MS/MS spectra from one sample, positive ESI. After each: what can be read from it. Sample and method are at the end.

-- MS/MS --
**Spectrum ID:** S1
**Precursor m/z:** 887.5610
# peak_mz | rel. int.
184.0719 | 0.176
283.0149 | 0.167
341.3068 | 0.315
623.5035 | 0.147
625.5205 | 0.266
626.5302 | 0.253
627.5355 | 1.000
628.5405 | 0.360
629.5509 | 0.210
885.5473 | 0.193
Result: Tentative composition C47H84O13P+. This scan alone may not settle the call. It comes off at 607 s.

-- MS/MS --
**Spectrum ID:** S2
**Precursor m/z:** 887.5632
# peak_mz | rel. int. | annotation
184.0704 | 0.114 | 
269.2230 | 0.100 | 
283.0178 | 0.104 | 
341.3048 | 0.333 | C21H41O3+
624.5113 | 0.112 | C41H68O4+•
625.5052 | 0.287 | 
626.5259 | 0.196 | C41H70O4+•
627.5314 | 1.000 | C41H71O4+
628.5357 | 0.401 | 
629.5417 | 0.216 | 
Result: C47H84O13P+; most likely C47H83O13P as [M+H]+. No structure assigned. Class: Glycerophospholipids. It comes off at 613 s.

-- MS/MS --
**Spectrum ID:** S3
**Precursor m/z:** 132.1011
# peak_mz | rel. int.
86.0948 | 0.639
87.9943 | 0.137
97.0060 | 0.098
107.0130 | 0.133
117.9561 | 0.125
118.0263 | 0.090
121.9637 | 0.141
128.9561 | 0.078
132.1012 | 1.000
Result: Tentative composition C6H14NO2+. It comes off at 614 s.

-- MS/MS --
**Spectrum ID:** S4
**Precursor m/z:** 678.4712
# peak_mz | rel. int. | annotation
98.9830 | 0.021 | 
124.9976 | 0.048 | 
126.0016 | 0.021 | 
166.0592 | 0.029 | 
184.0371 | 0.035 | 
184.0724 | 1.000 | C5H15NO4P+
185.0739 | 0.048 | 
208.8641 | 0.022 | 
477.3474 | 0.033 | 
678.4722 | 0.417 | C35H69NO9P+ (precursor)
Result: Tentative composition C35H69NO9P+. This scan alone may not settle the call. It comes off at 614 s.

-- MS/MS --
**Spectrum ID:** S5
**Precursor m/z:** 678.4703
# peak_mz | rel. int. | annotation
184.0719 | 1.000 | C5H15NO4P+
185.0822 | 0.035 | 
234.8850 | 0.021 | 
270.9278 | 0.022 | 
304.2680 | 0.021 | 
464.7408 | 0.031 | 
499.2076 | 0.023 | 
535.3964 | 0.023 | 
624.3677 | 0.023 | 
678.4673 | 0.558 | C35H69NO9P+ (precursor)
Result: C35H69NO9P+; most likely C35H68NO9P as [M+H]+. No structure assigned. Class: Glycerophospholipids. It comes off at 616 s.

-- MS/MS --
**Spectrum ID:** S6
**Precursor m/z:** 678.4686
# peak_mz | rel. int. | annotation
124.9966 | 0.074 | 
142.1112 | 0.035 | 
166.0584 | 0.037 | 
184.0726 | 1.000 | C5H15NO4P+
185.0760 | 0.119 | 
341.3017 | 0.045 | C21H41O3+
507.2598 | 0.049 | 
517.3827 | 0.047 | C32H53O5+
532.2872 | 0.035 | 
678.4717 | 0.425 | C35H69NO9P+ (precursor)
Result: Tentative composition C35H69NO9P+. This scan alone may not settle the call. It comes off at 617 s.

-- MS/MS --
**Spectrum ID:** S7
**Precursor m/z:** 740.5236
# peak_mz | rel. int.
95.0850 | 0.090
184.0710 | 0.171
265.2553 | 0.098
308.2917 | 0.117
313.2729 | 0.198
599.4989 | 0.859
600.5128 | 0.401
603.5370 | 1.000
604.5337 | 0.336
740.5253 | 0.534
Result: No confident formula. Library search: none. It comes off at 620 s.

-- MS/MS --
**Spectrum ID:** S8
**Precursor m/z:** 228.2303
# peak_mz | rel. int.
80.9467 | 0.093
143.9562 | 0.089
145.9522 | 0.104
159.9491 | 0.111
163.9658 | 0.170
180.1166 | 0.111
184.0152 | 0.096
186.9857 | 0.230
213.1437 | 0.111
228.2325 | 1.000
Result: Tentative composition C14H30NO+. This scan alone may not settle the call. It comes off at 621 s.

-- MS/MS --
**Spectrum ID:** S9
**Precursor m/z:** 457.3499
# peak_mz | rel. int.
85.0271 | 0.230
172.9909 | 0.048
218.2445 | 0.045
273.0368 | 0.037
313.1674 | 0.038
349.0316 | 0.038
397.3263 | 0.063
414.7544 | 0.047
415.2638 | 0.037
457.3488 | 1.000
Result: Losses from the precursor: C2H4O2 to 397.3263. No confident formula. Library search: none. It comes off at 622 s.

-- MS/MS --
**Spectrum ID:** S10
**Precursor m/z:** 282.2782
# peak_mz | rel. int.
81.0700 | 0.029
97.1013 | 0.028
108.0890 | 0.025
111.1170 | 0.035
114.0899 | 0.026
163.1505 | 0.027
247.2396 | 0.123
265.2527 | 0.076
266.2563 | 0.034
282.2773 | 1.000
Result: C18H36NO+; most likely C18H35NO as [M+H]+. No structure assigned. It comes off at 623 s.

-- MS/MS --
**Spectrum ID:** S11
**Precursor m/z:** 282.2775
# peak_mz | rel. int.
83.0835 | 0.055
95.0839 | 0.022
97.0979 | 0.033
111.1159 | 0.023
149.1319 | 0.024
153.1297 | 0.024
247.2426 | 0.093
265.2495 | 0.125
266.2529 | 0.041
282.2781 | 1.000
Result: Likely the lipid FA 18:1 amide (C18H35NO, [M+H]+). It comes off at 624 s.

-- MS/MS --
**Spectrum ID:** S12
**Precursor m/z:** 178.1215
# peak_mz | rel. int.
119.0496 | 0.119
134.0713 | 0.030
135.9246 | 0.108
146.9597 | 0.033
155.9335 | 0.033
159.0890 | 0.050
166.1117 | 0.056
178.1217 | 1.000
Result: The ion is C11H16NO+. This scan alone may not settle the call. It comes off at 626 s.

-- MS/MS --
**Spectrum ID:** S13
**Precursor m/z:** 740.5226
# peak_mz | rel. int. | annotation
184.0722 | 0.087 | C5H15NO4P+
203.1763 | 0.050 | 
313.2735 | 0.142 | C19H37O3+
330.2721 | 0.065 | 
599.5013 | 1.000 | C39H67O4+
600.5054 | 0.317 | 
601.5040 | 0.050 | 
603.5337 | 0.572 | C39H71O4+
604.5307 | 0.096 | 
740.5197 | 0.578 | C41H75NO8P+ (precursor)
Result: The ion is C41H75NO8P+. Class: Glycerophospholipids. This scan alone may not settle the call. It comes off at 627 s.

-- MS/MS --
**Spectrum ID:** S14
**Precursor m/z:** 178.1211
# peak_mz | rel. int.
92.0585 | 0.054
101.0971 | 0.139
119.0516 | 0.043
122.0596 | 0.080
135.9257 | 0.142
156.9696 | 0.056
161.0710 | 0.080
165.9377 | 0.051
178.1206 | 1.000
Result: The ion is C11H16NO+. This scan alone may not settle the call. It comes off at 628 s.

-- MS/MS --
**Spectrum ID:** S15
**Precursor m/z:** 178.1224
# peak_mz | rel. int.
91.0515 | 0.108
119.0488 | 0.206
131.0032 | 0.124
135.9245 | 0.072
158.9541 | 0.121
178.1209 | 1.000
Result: The ion is C11H16NO+. It comes off at 631 s.

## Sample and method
Organism or sample type: Mus musculus
Instrument: Bruker impact HD (Q-TOF)
Time: embryonic day 15.5
Data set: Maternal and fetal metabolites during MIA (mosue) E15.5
Keywords: pregnancy, microbiome, fetomaternal, E15.5
